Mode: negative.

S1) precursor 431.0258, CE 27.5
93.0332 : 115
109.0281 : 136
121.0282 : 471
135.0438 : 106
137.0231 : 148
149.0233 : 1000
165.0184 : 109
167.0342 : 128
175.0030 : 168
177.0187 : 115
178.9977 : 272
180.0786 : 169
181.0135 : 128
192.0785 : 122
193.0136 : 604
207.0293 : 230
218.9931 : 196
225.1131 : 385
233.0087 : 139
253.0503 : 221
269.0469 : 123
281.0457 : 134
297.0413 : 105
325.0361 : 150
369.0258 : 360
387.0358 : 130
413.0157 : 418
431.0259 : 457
Precursor loses H2O to 413.0157, CO2 to 387.0358.

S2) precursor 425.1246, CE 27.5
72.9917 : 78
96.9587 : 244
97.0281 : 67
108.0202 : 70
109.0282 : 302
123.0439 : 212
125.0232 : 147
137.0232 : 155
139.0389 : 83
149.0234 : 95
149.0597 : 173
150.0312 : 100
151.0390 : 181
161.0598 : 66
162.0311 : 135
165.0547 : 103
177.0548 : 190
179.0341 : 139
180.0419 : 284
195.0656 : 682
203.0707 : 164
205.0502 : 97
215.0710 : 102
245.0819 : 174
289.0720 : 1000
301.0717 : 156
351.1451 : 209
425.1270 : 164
By mass alone: 150.0312 C6H4N3O2-, 108.0202 C4H2N3O-. Formula candidates: C19H18ClN8O2- 0.47; C16H21N6O6S- 0.11.

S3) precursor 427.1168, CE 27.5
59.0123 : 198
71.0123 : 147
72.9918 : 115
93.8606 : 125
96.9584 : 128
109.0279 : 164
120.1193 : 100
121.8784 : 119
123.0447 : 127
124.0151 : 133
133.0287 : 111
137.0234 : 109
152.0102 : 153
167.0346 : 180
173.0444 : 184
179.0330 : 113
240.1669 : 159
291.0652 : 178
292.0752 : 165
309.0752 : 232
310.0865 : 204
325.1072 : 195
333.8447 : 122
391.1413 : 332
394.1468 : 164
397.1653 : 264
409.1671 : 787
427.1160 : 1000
Tentative composition C20H24ClO8-.

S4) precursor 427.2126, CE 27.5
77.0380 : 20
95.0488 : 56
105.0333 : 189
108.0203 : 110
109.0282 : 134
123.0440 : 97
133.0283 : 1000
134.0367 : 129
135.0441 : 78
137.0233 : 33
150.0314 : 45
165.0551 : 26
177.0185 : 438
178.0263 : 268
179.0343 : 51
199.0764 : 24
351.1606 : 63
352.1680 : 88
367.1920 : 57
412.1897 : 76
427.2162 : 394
C25H31O6-; most likely C25H32O6 as [M-H]-. No structure assigned.

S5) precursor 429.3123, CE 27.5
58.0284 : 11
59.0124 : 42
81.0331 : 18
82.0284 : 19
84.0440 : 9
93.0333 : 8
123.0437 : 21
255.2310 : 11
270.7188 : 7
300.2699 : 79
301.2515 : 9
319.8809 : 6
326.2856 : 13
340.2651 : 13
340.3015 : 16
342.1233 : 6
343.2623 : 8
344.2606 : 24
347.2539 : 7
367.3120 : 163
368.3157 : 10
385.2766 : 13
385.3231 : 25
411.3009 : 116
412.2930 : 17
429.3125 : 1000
Tentative composition C26H41N2O3-. Confidence 0.88.
Peaks:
- m/z 429.3125 precursor
- m/z 411.3009 C26H39N2O2- (loss of H2O)
- m/z 385.3231 C25H41N2O- (loss of CO2)
- m/z 367.3120 C25H39N2- (loss of CH2O3)
- m/z 344.2606 C22H34NO2- (loss of C4H7NO)
- m/z 340.3015 C24H38N- (loss of C2H3NO3)
- m/z 340.2651 C23H34NO- (loss of C3H7NO2)
- m/z 326.2856 C23H36N-
- m/z 300.2699 C21H34N-

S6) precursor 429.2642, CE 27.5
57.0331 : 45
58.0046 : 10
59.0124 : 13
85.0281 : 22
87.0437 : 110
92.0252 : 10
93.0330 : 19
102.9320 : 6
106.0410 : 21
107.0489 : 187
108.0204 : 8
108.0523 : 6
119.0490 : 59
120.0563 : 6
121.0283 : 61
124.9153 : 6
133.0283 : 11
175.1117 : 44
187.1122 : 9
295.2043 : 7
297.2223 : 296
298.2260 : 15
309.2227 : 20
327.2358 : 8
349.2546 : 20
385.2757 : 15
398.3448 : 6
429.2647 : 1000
C26H37O5-; most likely C26H38O5 as [M-H]-. No structure assigned.

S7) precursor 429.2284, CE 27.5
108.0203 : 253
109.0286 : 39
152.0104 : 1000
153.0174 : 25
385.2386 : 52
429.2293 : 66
C25H33O6-; most likely C25H34O6 as [M-H]-. No structure assigned.

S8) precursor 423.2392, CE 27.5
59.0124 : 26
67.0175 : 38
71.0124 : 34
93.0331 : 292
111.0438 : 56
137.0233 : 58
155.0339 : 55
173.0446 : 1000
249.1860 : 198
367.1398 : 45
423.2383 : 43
Tentative composition C23H35O7-.

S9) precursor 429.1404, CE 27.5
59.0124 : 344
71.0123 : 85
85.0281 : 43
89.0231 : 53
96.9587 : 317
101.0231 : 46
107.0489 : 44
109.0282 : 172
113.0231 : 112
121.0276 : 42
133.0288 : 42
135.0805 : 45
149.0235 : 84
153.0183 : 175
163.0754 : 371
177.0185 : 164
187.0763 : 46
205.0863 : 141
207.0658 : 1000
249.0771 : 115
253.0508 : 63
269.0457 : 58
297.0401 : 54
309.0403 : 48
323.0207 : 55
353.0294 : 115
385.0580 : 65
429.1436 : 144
C19H25O11-; most likely C19H26O11 as [M-H]-. No structure assigned.

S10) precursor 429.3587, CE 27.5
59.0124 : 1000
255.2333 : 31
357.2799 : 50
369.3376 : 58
Tentative composition C25H49O5-.

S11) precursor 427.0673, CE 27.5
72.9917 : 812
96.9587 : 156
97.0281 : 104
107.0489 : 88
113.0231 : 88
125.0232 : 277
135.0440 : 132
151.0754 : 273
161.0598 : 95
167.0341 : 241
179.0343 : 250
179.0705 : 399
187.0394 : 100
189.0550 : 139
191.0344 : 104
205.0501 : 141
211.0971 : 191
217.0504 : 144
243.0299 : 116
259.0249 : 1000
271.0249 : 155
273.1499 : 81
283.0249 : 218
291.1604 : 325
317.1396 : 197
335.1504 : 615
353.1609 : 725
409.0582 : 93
Tentative composition C21H15O10-.

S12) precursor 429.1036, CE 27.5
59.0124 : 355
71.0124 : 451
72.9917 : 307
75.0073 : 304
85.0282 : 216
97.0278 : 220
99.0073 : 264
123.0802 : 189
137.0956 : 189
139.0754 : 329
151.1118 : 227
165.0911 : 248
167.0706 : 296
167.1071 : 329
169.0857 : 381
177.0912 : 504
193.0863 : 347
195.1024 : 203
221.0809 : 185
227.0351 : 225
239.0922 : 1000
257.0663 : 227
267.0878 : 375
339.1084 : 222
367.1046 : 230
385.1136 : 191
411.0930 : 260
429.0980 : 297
Precursor loses H2O to 411.0930, CO2 to 385.1136.

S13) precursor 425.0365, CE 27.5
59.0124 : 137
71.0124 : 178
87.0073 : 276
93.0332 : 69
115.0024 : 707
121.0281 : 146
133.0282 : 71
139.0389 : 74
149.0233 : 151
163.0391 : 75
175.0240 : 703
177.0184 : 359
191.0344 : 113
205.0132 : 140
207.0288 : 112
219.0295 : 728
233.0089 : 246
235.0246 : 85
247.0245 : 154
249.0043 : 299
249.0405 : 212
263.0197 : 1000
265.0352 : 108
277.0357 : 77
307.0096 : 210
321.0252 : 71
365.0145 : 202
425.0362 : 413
Precursor loses C6H8O6 to 249.0043. Formula candidates: C11H14N4O12P- 0.11.

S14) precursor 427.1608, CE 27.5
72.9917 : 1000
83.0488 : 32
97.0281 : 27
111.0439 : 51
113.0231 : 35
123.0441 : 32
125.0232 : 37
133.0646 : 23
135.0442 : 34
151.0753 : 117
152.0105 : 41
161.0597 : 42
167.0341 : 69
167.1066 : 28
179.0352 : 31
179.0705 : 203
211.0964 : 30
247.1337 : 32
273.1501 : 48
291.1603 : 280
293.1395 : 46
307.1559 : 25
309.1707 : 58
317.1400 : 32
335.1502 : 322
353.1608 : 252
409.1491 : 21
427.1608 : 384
C20H27O10-; most likely C20H28O10 as [M-H]-. No structure assigned.

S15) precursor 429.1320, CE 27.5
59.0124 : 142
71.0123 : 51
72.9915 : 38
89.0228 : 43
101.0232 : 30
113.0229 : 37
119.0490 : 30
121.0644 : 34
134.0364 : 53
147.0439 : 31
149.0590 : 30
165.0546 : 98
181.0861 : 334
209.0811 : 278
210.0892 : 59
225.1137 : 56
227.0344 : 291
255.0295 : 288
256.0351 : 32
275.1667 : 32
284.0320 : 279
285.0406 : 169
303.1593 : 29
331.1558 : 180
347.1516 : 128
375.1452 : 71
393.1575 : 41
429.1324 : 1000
Tentative composition C20H26ClO8-.

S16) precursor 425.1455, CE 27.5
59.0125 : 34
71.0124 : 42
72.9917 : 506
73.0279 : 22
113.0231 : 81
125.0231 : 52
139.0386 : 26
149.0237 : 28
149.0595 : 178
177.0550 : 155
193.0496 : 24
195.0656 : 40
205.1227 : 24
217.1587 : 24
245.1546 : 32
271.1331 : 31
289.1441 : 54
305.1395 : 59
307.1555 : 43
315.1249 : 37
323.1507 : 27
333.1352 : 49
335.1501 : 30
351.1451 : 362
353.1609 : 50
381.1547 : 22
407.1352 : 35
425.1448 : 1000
Ion formula C20H25O10-; adduct and structure open.

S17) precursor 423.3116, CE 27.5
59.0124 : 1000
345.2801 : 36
Ion formula C25H43O5-; adduct and structure open.

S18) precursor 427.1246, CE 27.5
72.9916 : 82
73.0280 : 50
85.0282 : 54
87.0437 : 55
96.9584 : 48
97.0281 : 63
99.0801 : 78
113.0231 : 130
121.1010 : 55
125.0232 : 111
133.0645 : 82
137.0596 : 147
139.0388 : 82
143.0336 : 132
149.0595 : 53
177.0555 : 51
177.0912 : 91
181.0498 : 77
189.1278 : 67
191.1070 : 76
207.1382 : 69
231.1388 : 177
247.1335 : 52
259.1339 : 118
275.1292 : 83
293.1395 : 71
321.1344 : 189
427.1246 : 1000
Unassigned.

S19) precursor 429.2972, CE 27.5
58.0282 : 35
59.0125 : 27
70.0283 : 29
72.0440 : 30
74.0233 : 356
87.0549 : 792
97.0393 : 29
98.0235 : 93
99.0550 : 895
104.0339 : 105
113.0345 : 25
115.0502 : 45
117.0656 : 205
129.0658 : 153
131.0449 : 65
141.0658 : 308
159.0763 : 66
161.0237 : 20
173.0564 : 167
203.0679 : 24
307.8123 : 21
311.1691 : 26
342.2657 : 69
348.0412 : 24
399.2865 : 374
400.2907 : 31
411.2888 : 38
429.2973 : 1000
Precursor loses CH2O to 399.2865. By mass alone: 173.0564 C6H9N2O4-.

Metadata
Study organism: Ginkgo biloba
Acquired on: Q Exactive
Study: Reference metabolome of Ginkgo biloba, several tissues, redundant spectra removed
